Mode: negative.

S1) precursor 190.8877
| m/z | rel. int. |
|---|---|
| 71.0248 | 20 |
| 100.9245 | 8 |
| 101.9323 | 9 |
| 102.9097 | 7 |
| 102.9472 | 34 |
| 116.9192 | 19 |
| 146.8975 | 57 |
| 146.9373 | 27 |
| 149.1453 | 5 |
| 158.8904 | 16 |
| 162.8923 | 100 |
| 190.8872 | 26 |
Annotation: Reads as inorganic or metal-containing ion. (p = 0.80) The spectrum may be mixed. Retention time: 612 s. CE 21.5.

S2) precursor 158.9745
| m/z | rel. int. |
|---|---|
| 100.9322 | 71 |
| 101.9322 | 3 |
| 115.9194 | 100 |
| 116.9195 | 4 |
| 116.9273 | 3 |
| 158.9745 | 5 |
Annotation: Reads as inorganic or metal-containing ion. (p = 0.80). Retention time: 613 s. CE 21.5.

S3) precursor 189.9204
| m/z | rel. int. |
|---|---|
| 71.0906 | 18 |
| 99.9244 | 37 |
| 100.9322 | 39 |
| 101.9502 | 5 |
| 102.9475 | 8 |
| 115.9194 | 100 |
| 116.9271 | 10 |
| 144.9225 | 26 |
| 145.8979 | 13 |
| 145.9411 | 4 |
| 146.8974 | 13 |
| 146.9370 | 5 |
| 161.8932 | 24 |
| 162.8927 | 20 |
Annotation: Reads as inorganic or metal-containing ion. (p = 0.80). Retention time: 615 s. CE 21.5.

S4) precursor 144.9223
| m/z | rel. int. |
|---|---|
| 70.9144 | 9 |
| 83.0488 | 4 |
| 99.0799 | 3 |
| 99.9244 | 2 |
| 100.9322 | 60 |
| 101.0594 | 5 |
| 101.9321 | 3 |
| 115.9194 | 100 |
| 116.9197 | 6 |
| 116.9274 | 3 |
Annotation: Reads as inorganic or metal-containing ion. (p = 0.80). Retention time: 611 s. CE 21.5.

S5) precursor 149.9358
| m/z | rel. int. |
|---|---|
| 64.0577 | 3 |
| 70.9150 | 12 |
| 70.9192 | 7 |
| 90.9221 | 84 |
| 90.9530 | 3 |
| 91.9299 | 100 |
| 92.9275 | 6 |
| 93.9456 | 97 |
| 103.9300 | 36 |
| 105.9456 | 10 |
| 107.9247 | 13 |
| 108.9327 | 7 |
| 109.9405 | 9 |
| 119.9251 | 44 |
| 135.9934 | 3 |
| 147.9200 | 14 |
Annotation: Reads as inorganic or metal-containing ion. (p = 0.80). Retention time: 614 s. CE 21.5.

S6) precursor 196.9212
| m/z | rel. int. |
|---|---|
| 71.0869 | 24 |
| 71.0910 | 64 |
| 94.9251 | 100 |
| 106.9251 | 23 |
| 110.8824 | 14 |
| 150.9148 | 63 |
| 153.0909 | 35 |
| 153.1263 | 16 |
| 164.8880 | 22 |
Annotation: Reads as inorganic or metal-containing ion. A better scan would help confirm this. (p = 0.78). Retention time: 616 s. CE 21.5.

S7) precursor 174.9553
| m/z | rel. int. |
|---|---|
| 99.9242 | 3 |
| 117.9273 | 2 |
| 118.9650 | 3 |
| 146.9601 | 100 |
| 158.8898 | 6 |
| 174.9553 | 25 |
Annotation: Reads as inorganic or metal-containing ion. A better scan would help confirm this. (p = 0.78). Retention time: 616 s. CE 21.5.

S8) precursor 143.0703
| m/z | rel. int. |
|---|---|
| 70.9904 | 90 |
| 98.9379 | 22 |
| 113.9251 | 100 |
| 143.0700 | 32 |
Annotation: Reads as inorganic or metal-containing ion. (p = 0.80) The spectrum may be mixed. Retention time: 615 s. CE 21.5.

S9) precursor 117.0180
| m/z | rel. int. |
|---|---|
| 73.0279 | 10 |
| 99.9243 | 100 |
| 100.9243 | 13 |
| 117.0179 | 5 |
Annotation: Reads as inorganic or metal-containing ion. (p = 0.80) The spectrum may be mixed. Retention time: 613 s. CE 21.5.

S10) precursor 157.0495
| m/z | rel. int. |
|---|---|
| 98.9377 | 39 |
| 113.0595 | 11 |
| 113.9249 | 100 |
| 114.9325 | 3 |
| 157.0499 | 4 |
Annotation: Reads as inorganic or metal-containing ion. (p = 0.80) The spectrum may be mixed. Retention time: 616 s. CE 21.5.

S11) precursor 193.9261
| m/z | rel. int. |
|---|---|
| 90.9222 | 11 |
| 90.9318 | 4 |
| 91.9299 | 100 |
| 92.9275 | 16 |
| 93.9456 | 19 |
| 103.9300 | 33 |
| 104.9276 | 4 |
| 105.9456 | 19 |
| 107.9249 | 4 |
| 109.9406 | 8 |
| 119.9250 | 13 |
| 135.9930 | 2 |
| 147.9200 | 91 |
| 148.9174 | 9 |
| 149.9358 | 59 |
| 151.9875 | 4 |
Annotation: Reads as inorganic or metal-containing ion. (p = 0.80). Retention time: 614 s. CE 21.5.

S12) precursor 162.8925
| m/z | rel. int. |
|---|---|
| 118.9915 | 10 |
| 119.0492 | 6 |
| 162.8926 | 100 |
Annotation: Reads as inorganic or metal-containing ion. A better scan would help confirm this. (p = 0.78). Retention time: 615 s. CE 21.5.

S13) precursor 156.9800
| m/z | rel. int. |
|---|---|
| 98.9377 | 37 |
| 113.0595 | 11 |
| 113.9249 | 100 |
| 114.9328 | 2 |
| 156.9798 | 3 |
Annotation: Reads as inorganic or metal-containing ion. (p = 0.80). Retention time: 615 s. CE 21.5.

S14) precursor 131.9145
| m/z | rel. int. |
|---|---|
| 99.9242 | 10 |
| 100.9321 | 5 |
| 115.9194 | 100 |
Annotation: Reads as inorganic or metal-containing ion. A better scan would help confirm this. (p = 0.78). Retention time: 615 s. CE 21.5.

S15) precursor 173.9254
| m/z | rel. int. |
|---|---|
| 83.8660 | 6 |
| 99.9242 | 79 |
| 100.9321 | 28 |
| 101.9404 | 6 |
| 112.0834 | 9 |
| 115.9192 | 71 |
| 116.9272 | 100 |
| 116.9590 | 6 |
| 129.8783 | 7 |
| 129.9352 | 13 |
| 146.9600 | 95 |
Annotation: Reads as inorganic or metal-containing ion. (p = 0.80). Retention time: 611 s. CE 21.5.

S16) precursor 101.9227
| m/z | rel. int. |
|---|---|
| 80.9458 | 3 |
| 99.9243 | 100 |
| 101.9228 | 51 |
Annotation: Reads as inorganic or metal-containing ion. A better scan would help confirm this. (p = 0.78) The spectrum may be mixed. Retention time: 612 s. CE 21.5.

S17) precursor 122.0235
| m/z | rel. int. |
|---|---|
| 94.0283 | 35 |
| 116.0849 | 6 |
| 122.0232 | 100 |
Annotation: Reads as inorganic or metal-containing ion. A better scan would help confirm this. (p = 0.78). Retention time: 617 s. CE 21.5.

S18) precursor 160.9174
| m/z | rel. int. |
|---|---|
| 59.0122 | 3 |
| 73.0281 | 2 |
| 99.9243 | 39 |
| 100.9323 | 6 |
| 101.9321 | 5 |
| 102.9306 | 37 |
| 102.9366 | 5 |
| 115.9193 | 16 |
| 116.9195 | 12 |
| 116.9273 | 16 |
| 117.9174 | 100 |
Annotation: Reads as inorganic or metal-containing ion. (p = 0.80) The spectrum may be mixed. Retention time: 612 s. CE 21.5.

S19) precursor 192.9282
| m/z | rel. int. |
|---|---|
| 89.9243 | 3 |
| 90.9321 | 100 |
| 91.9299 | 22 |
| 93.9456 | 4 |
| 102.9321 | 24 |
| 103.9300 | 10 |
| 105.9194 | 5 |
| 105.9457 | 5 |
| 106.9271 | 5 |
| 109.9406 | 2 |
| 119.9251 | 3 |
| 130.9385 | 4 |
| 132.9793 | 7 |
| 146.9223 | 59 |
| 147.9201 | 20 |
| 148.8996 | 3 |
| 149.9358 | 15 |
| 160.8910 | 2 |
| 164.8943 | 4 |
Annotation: Reads as inorganic or metal-containing ion. (p = 0.80). Retention time: 614 s. CE 21.5.

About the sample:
Source: Solanum lycopersicum
Acquired on: Thermo Q Exactive Plus Orbitrap
Study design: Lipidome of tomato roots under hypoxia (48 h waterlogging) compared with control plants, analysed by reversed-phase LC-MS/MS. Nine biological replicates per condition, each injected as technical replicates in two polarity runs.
Strain: Moneymaker
Method: C30 reversed phase, negative mode
Material: roots
Extract: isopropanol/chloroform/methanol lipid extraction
Treatment: hypoxia (48 h waterlogging)
Dataset: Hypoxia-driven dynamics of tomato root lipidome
